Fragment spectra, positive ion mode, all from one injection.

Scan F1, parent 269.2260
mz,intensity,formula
57.0339,8,
67.0543,20,C5H7+
69.0703,18,C5H9+
79.0543,9,C6H7+
81.0699,34,C6H9+
83.0854,12,C6H11+
91.0538,6,C7H7+
93.0698,26,C7H9+
95.0853,20,C7H11+
97.0645,6,
107.0852,20,C8H11+
121.1010,9,C9H13+
131.0854,21,C10H11+
145.1013,7,C11H13+
149.1321,21,C11H17+
173.1318,11,C13H17+ (loss of C7H12)
187.1482,8,C14H19+ (loss of C6H10)
203.1463,5,
213.1626,9,
227.1785,7,C17H23+ (loss of C3H6)
259.7615,6,
269.2257,100,C20H29+ (precursor)
Interpretation: Ion C20H29+, likely [M+H-2H2O]+ of C20H32O2; structure open. It comes off at 327 s.

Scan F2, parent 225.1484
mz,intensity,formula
57.0703,3,C4H9+
81.0336,5,C5H5O+
81.0699,4,C6H9+
91.0541,4,C7H7+
93.0699,2,C7H9+
95.0853,1,C7H11+
99.0439,1,C5H7O2+
105.0697,5,C8H9+
107.0852,5,C8H11+
121.0643,2,C8H9O+
123.0802,5,C8H11O+
133.1007,4,C10H13+ (loss of C3H8O3)
135.0438,2,
137.0964,1,C9H13O+ (loss of C4H8O2)
161.0961,12,C11H13O+ (loss of C2H8O2)
163.1116,2,C11H15O+ (loss of C2H6O2)
165.0909,5,C10H13O2+ (loss of C3H8O)
168.0787,8,C9H12O3+•
179.1068,1,C11H15O2+ (loss of C2H6O)
189.0908,11,
207.1019,13,
225.1483,100,C13H21O3+ (precursor)
Interpretation: Best ion formula, uncertain: C13H21O3+. It comes off at 332 s.
Chance of each structure for C13H20O3 [M+H]+: 0.26 Methyl jasmonate, CCC=CCC1C(=O)CCC1CC(=O)OC | 0.07 CCOC(=O)C1OC12C=C(C)CC(C)(C)C2 | 0.67 other

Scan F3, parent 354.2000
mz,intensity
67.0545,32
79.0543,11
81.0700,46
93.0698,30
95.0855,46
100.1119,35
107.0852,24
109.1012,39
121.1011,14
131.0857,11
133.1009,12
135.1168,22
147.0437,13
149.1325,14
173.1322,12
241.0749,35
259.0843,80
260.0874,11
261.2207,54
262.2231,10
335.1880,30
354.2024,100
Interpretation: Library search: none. Formula: undetermined. By mass alone: 173.1322 C13H17+, 149.1325 C11H17+, 135.1168 C10H15+, 133.1009 C10H13+, 131.0857 C10H11+, 121.1011 C9H13+, 109.1012 C8H13+, 107.0852 C8H11+, 100.1119 C6H14N+, 95.0855 C7H11+, 93.0698 C7H9+, 81.0700 C6H9+, 79.0543 C6H7+, 67.0545 C5H7+. It comes off at 339 s.

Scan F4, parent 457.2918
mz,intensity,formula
94.0894,5,
115.8684,5,
115.8778,6,
187.1479,8,C14H19+
246.9364,5,
253.1842,5,
336.1928,19,C19H28O5+•
457.2923,100,C26H42NaO5+ (precursor)
Interpretation: Best ion formula, uncertain: C26H42NaO5+. This ion alone may not settle the call. It comes off at 355 s.

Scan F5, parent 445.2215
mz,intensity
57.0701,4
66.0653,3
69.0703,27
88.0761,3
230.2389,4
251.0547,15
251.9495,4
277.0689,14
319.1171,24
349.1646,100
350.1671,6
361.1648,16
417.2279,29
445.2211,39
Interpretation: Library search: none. Formula candidates: C25H33O7+ (score 0.87, explains 72%). If right, neutral C25H32O7, [M+H]+. If C25H33O7+: fragments: 417.2279 C24H33O6+, 361.1648 C20H25O6+, 349.1646 C19H25O6+, 319.1171 C17H19O6+, 251.0547 C12H11O6+, 69.0703 C5H9+. Losses from the precursor: CO to 417.2279. It comes off at 360 s.

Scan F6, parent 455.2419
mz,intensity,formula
55.0183,5,C3H3O+
57.0704,24,C4H9+
93.9768,4,
161.0957,5,C11H13O+
165.0911,7,C10H13O2+
189.0905,23,C12H13O2+
203.1066,6,C13H15O2+
207.1014,33,C12H15O3+
215.1064,6,C14H15O2+
225.1119,100,C12H17O4+
226.1156,6,
267.1723,5,
285.1853,36,C19H25O2+
353.1742,10,C22H25O4+
363.0150,7,
419.2263,8,
419.9236,6,
455.2429,72,C27H35O6+ (precursor)
Interpretation: Best ion formula, uncertain: C27H35O6+. It comes off at 368 s.

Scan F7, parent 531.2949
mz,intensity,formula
57.0703,16,C4H9+
121.1010,6,C9H13+
125.0962,5,C8H13O+
177.1277,8,C12H17O+
179.0337,36,C9H7O4+
189.1635,7,C14H21+
191.0337,70,C10H7O4+
195.1376,7,C12H19O2+
205.1582,8,C14H21O+
247.0959,61,C14H15O4+
249.1119,30,C14H17O4+
265.1063,86,C14H17O5+
307.1164,6,C16H19O6+
397.2019,6,C24H29O5+
401.1960,17,C23H29O6+
415.2106,100,C24H31O6+
416.2127,7,
453.2626,14,C28H37O5+ (loss of C2H6O3)
457.2588,5,C27H37O6+ (loss of C3H6O2)
471.2729,44,C28H39O6+ (loss of C2H4O2)
472.2787,8,
489.2851,19,C28H41O7+ (loss of C2H2O)
Interpretation: Ion C30H43O8+, likely [M+H]+ of C30H42O8; structure open. It comes off at 370 s.
Chance of each structure for C30H42O8 [M+H]+: 0.08 Stemphone D, CC=C(C)C(OC(C)=O)C(C)C1=CC(=O)C2=C(OC3(C)CCC4OC(C(C)(C)O)CC(O)C4(C)C3C2)C1=O | 0.05 CC=C(C)C(OC(C)=O)C(C)C1=C(O)C(=O)C2=C(OC3(C)CCC4OC(C(C)(C)O)CCC4(C)C3C2)C1=O | 0.05 CCC(C)C(OC(C)=O)C(C)C1=CC(=O)C2=C(OC3(C)CCC4OC(C(C)(C)O)CCC4(C)C3C2=O)C1=O (in silico) | 0.82 other

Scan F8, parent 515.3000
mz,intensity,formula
71.0492,6,C4H7O+
97.1010,7,C7H13+
99.0804,6,C6H11O+
107.0854,23,C8H11+
109.1011,18,C8H13+
119.0851,7,C9H11+
125.0960,38,C8H13O+
127.1120,15,C8H15O+
143.1068,43,C8H15O2+
145.1005,8,C11H13+
165.0540,5,C9H9O3+
177.0549,54,C10H9O3+
205.1581,8,C14H21O+
233.1171,100,C14H17O3+
234.1203,6,
351.1955,8,C23H27O3+
381.2040,5,
383.1847,5,C23H27O5+
399.2181,30,
437.2697,6,C28H37O4+ (loss of C2H6O3)
455.2802,67,C28H39O5+ (loss of C2H4O2)
456.2829,5,
Interpretation: [M+H-H2O]+ of C30H44O8; probably Cochlioquinone A, CCC(C)C(OC(C)=O)C(C)C1=CC(=O)C2=C(OC3(C)CCC4OC(C(C)(C)O)CCC4(C)C3C2O)C1=O or a near isomer. It comes off at 384 s.
Chance of each structure: 0.24 Cochlioquinone A, CCC(C)C(OC(C)=O)C(C)C1=CC(=O)C2=C(OC3(C)CCC4OC(C(C)(C)O)CCC4(C)C3C2O)C1=O as [M+H-H2O]+ | 0.04 CC=C(C)C(OC(C)=O)C(C)c1cc(O)c2c(c1O)OC1(C)CCC3OC(C(C)(C)O)CCC3(C)C1=C2 as [M+H]+ (in silico) | 0.72 other

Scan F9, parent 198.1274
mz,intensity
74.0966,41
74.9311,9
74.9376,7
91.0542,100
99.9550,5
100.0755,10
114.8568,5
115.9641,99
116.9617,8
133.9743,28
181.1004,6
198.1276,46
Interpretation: The ion is C14H16N+. It comes off at 402 s.

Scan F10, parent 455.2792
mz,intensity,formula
121.1012,13,C9H13+
147.1172,8,C11H15+
179.0331,7,C9H7O4+
189.1627,13,C14H21+
215.0580,6,
233.1530,9,C15H21O2+
249.1118,100,C14H17O4+
357.2051,12,C22H29O4+ (loss of C6H10O)
415.1689,8,
415.9078,8,
455.2782,15,C28H39O5+ (precursor)
Interpretation: Best ion formula, uncertain: C28H39O5+. This ion alone may not settle the call. It comes off at 415 s.

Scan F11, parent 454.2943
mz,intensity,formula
58.9757,4,
67.9674,5,
95.0853,7,C7H11+
218.0814,8,C12H12NO3+
230.0810,72,C13H12NO3+
256.0966,100,C15H14NO3+
257.1001,10,
296.1276,8,C18H18NO3+
298.1428,7,C18H20NO3+
324.1593,10,C20H22NO3+
436.2855,34,C28H38NO3+ (loss of H2O)
454.2933,30,C28H40NO4+ (precursor)
Interpretation: Tentatively sambutoxin, CCC(C)CC(C)C=C(C)C1OC(c2c(O)c(-c3ccc(O)cc3)cn(C)c2=O)CCC1C or a related isomer (C28H39NO4, [M+H]+). Likely class: Prenol lipids. It comes off at 439 s.
Chance of each structure for C28H39NO4 [M+H]+: 0.39 sambutoxin, CCC(C)CC(C)C=C(C)C1OC(c2c(O)c(-c3ccc(O)cc3)cn(C)c2=O)CCC1C | 0.61 other

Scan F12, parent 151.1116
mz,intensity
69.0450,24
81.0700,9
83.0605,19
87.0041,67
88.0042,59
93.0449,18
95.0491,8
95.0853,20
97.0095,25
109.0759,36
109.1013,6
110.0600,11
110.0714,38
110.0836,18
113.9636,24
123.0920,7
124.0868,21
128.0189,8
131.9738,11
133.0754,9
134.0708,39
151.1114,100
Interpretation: The ion is C10H15O+. This scan alone may not settle the call. It comes off at 451 s.

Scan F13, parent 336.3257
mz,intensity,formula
55.0547,14,C4H7+
57.0702,12,C4H9+
67.0544,16,C5H7+
69.0702,59,C5H9+
71.0858,11,C5H11+
81.0700,71,C6H9+
83.0856,66,C6H11+
93.0699,16,C7H9+
95.0856,94,C7H11+
97.1015,55,C7H13+
100.0760,14,C5H10NO+
109.1014,80,C8H13+
111.1165,13,C8H15+
121.1012,16,C9H13+
123.1168,50,C9H15+
133.1014,13,C10H13+
135.1170,32,C10H15+
149.1327,13,C11H17+
175.1479,13,C13H19+
301.2880,34,C22H37+ (loss of H2O + NH3)
319.2993,100,C22H39O+ (loss of NH3)
336.3266,78,C22H42NO+ (precursor)
Interpretation: A weak lead: FA 22:2 amide, C22H41NO, [M+H]+. It comes off at 519 s.

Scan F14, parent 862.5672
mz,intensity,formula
67.0546,13,C5H7+
81.0700,21,C6H9+
85.0648,65,C5H9O+
95.0855,35,C7H11+
107.0854,21,C8H11+
109.1011,15,C8H13+
125.0597,34,C7H9O2+
125.0959,97,C8H13O+
133.1010,24,C10H13+
135.0802,14,C9H11O+
141.0909,30,C8H13O2+
143.0701,78,C7H11O3+
147.1167,16,C11H15+
173.1323,30,C13H17+
191.1429,43,C13H19O+
197.1171,15,C11H17O3+
209.1533,100,C13H21O2+
215.1276,15,C11H19O4+
321.2056,30,C19H29O4+
339.2166,15,C19H31O5+
405.2629,13,C24H37O5+
423.2737,26,C24H39O6+
Interpretation: Best ion formula, uncertain: C48H80NO12+. This ion alone may not settle the call. It comes off at 541 s.

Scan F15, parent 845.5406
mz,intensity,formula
67.0545,12,C5H7+
81.0700,15,C6H9+
83.0492,7,C5H7O+
85.0649,35,C5H9O+
95.0854,27,C7H11+
107.0853,18,C8H11+
123.0800,11,C8H11O+
125.0596,36,C7H9O2+
125.0959,84,C8H13O+
133.1010,16,C10H13+
141.0908,22,C8H13O2+
143.0703,60,C7H11O3+
173.1323,31,C13H17+
191.1427,45,C13H19O+
197.1160,12,
209.1534,100,C13H21O2+
210.1580,6,
215.1274,12,C11H19O4+
321.2049,25,C19H29O4+
339.2154,8,C19H31O5+
405.2620,14,C24H37O5+
423.2708,24,
Interpretation: Best ion formula, uncertain: C48H77O12+. It comes off at 541 s.
Chance of each structure: 0.30 CC1CCC(C(C)C2CC3CCC(O3)C(C)C(=O)CC3CCC(O3)C(C)C(=O)OC(C(C)C3CCC(C)O3)CC3CCC(O3)C(C)C(=O)CC3CCC(O3)C(C)C(=O)O2)O1 as [M+H]+ | 0.03 CC1CCC(C(C)C(O)CC2CCC(C(C)C(=O)CC3CCC(C(C)C(=O)OC(CC4CCC(C(C)C(=O)CC5CCC(C(C)C(=O)O)O5)O4)C(C)C4CCC(C)O4)O3)O2)O1 as [M+H-H2O]+ (in silico) | 0.67 other

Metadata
Source given for the study: C57BL/6N
Mass spectrometer: Q Exactive
Preparation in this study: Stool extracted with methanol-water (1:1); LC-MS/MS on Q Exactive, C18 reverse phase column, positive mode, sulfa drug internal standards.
Time: post stress
Material: rodent bedding
Latitude and longitude as deposited: 42.06 N, 87.67 W
Extract: methanol-water (1:1)
Method: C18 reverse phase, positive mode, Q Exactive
Project: ONR Primary - Stool
